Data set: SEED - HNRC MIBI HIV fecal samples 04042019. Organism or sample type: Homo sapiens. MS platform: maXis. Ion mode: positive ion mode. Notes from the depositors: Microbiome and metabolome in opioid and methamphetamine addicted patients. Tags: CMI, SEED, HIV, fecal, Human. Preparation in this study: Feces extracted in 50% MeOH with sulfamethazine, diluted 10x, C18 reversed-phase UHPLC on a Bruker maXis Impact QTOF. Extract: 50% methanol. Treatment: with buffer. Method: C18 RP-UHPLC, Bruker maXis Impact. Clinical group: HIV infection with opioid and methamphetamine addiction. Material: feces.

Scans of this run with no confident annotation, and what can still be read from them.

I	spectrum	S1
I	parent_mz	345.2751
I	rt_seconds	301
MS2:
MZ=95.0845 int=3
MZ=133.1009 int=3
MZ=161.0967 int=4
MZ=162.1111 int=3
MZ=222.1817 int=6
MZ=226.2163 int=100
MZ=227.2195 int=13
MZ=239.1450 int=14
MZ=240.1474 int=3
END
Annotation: [M+H]+ of C18H36N2O4; a weak lead is CCCCCCCCCCCC(=O)NCCN(CCO)CC(=O)O or something close to it.
Assigned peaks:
- 226.2163 C14H28NO+ (loss of C4H9NO3)
Possible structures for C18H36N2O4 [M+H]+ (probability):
- CCCCCCCCCCCC(=O)NCCN(CCO)CC(=O)O, p=68%
- something else, p=32%

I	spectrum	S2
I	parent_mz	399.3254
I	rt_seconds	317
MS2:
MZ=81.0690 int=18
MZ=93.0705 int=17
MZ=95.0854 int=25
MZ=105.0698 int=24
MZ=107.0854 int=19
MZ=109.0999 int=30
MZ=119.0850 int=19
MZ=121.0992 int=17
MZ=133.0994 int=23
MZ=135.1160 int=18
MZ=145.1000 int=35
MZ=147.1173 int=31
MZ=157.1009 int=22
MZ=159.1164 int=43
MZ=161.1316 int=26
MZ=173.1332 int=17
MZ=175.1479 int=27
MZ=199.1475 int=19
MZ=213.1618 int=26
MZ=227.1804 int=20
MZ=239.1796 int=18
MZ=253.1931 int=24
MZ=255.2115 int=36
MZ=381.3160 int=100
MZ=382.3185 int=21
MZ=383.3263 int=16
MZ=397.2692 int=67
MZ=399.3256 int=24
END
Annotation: The ion is C27H43O2+. Likely class: Steroids and steroid derivatives.
Assigned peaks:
- 81.0690 C6H9+
- 93.0705 C7H9+
- 95.0854 C7H11+
- 105.0698 C8H9+
- 107.0854 C8H11+
- 109.0999 C8H13+
- 119.0850 C9H11+
- 135.1160 C10H15+
- 145.1000 C11H13+
- 147.1173 C11H15+
- 157.1009 C12H13+
- 159.1164 C12H15+
- 161.1316 C12H17+
- 175.1479 C13H19+
- 199.1475 C15H19+
- 239.1796 C18H23+ (loss of C9H20O2)
- 399.3256 C27H43O2+ (precursor)

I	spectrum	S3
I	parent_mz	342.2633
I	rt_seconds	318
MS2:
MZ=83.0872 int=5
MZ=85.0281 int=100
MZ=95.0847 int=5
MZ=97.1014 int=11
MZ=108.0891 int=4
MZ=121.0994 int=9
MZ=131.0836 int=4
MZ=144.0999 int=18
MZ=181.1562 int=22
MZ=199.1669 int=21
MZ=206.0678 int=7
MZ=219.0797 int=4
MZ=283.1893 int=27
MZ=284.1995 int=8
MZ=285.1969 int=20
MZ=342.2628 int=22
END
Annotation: Ion formula probably C19H36NO4+. This spectrum alone may not be enough to confirm it.
Assigned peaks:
- 85.0281 C4H5O2+
- 95.0847 C7H11+
- 97.1014 C7H13+
- 283.1893 C16H27O4+ (loss of C3H9N)
- 342.2628 C19H36NO4+ (precursor)

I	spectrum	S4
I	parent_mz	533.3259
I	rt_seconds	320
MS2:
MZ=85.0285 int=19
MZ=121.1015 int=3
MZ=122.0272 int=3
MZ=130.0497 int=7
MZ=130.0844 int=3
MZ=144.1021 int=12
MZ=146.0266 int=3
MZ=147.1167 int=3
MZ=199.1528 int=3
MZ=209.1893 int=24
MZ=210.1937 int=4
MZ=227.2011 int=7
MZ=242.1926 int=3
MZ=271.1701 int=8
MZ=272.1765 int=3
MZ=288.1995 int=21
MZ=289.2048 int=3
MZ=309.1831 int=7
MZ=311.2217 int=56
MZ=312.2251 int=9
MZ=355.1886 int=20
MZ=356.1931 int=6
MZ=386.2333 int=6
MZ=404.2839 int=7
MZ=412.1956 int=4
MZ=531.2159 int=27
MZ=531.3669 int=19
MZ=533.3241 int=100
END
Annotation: Neutral losses: C5H7NO3 to 404.2839. Low-mass fragments fit 144.1021 C7H14NO2+, 130.0497 C5H8NO3+, 121.1015 C9H13+, 85.0285 C4H5O2+.

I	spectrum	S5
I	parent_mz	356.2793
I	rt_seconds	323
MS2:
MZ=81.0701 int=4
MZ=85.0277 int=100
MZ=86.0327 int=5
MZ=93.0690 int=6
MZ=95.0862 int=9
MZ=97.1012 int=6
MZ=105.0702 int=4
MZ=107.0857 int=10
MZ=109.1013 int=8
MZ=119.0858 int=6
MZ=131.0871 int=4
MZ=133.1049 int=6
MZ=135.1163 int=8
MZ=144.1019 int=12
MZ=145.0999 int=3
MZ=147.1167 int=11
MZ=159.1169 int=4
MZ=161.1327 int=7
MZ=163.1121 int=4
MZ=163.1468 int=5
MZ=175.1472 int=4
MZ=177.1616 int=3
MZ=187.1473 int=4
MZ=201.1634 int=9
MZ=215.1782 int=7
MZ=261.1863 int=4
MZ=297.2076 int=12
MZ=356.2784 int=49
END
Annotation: The ion is C20H38NO4+. Likely class: Fatty Acyls.
Assigned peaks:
- 81.0701 C6H9+
- 85.0277 C4H5O2+
- 93.0690 C7H9+
- 95.0862 C7H11+
- 97.1012 C7H13+
- 107.0857 C8H11+
- 109.1013 C8H13+
- 119.0858 C9H11+
- 135.1163 C10H15+
- 144.1019 C7H14NO2+
- 147.1167 C11H15+
- 159.1169 C12H15+ (loss of C8H23NO4)
- 161.1327 C12H17+ (loss of C8H21NO4)
- 163.1121 C11H15O+ (loss of C9H23NO3)
- 163.1468 C12H19+ (loss of C8H19NO4)
- 175.1472 C13H19+ (loss of C7H19NO4)
- 356.2784 C20H38NO4+ (precursor)

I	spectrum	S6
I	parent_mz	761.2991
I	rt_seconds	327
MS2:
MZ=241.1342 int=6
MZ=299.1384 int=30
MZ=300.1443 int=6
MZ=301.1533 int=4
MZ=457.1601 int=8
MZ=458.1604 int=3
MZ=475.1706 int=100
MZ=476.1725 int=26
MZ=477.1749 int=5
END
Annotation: [M+H]+ of C39H44N4O12; a weak lead is C=CC1=C(C)C(=Cc2[nH]c(Cc3[nH]c(C=C4NC(=O)C(C)=C4C=C)c(C)c3CCC(=O)O)c(CCC(=O)OC3C(O)OC(C(=O)O)C(O)C3O)c2C)NC1=O or something close to it. Likely class: Tetrapyrroles and derivatives.
Assigned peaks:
- 299.1384 C17H19N2O3+
- 301.1533 C17H21N2O3+
- 457.1601 C23H25N2O8+
- 475.1706 C23H27N2O9+
Possible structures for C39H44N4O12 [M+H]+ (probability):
- Bilirubin glucuronide, C=CC1=C(C)C(=Cc2[nH]c(Cc3[nH]c(C=C4NC(=O)C(C)=C4C=C)c(C)c3CCC(=O)O)c(CCC(=O)OC3OC(C(=O)O)C(O)C(O)C3O)c2C)NC1=O, p=22%
- mono(glucosyluronic acid)bilirubin, C=CC1=C(C)C(=Cc2[nH]c(Cc3[nH]c(C=C4NC(=O)C(C)=C4C=C)c(C)c3CCC(=O)OC3OC(C(=O)O)C(O)C(O)C3O)c(CCC(=O)O)c2C)NC1=O, p=13%
- C=CC1=C(C)C(=Cc2[nH]c(Cc3[nH]c(C=C4NC(=O)C(C)=C4C=C)c(C)c3CCC(=O)O)c(CCC(=O)OC3C(O)OC(C(=O)O)C(O)C3O)c2C)NC1=O, p=12%
- C=CC1=C(C)C(=Cc2[nH]c(Cc3[nH]c(C=C4NC(=O)C(C)=C4C=C)c(C)c3CCC(=O)OC3C(O)C(O)OC(C(=O)O)C3O)c(CCC(=O)O)c2C)NC1=O, p=4%
- C=CC1=C(C)C(=Cc2[nH]c(Cc3[nH]c(C=C4NC(=O)C(C)=C4C=C)c(C)c3CCC(=O)O)c(CCC(=O)OC3C(O)C(O)OC(C(=O)O)C3O)c2C)NC1=O, p=3%
- something else, p=46%

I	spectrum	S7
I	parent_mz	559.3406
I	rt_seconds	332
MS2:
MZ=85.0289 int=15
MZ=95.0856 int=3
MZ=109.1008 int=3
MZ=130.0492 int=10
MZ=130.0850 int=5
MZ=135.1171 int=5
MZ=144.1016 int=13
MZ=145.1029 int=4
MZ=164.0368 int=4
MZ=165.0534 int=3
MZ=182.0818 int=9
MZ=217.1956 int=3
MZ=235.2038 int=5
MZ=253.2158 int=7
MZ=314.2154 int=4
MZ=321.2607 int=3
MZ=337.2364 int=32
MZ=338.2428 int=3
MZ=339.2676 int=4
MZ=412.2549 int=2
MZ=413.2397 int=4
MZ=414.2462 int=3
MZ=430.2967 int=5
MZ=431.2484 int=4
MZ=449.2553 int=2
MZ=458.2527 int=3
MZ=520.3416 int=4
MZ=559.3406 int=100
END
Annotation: Neutral losses: C5H7NO3 to 430.2967. Low-mass fragments fit 144.1016 C7H14NO2+, 135.1171 C10H15+, 130.0492 C5H8NO3+, 109.1008 C8H13+, 95.0856 C7H11+.

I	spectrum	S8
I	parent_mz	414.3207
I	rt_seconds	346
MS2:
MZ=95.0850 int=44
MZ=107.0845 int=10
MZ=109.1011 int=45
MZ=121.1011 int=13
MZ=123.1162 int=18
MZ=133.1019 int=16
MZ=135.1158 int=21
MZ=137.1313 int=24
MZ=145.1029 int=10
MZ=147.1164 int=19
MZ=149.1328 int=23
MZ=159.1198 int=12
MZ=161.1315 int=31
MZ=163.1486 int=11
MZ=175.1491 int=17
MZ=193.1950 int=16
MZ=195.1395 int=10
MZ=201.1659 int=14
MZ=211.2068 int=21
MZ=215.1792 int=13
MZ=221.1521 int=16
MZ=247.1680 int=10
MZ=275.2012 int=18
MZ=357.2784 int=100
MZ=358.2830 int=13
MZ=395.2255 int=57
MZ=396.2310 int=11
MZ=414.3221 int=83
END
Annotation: The ion is C23H44NO5+. This scan alone may not settle the call.
Assigned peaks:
- 95.0850 C7H11+
- 107.0845 C8H11+
- 109.1011 C8H13+
- 121.1011 C9H13+
- 123.1162 C9H15+
- 135.1158 C10H15+
- 137.1313 C10H17+
- 147.1164 C11H15+
- 149.1328 C11H17+
- 161.1315 C12H17+
- 163.1486 C12H19+
- 193.1950 C14H25+
- 215.1792 C16H23+ (loss of C7H21NO5)
- 221.1521 C14H21O2+ (loss of C9H23NO3)
- 414.3221 C23H44NO5+ (precursor)

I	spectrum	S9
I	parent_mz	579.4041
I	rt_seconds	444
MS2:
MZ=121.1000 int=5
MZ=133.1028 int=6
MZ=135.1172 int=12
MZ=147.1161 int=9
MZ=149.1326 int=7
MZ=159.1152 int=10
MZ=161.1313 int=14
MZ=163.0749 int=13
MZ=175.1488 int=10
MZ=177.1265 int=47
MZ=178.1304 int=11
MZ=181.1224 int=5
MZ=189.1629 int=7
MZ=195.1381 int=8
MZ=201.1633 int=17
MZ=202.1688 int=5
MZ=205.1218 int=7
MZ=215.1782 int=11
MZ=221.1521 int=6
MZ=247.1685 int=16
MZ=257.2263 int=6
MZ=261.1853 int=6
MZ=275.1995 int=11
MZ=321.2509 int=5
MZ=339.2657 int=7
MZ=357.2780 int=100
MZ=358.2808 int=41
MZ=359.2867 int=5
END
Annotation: Low-mass fragments fit 149.1326 C11H17+, 147.1161 C11H15+.

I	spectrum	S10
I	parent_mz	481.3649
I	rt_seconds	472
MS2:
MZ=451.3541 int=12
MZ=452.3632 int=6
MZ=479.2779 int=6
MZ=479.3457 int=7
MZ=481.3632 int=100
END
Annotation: Ion formula probably C30H50NaO3+. Another ion of the same compound would help confirm this.
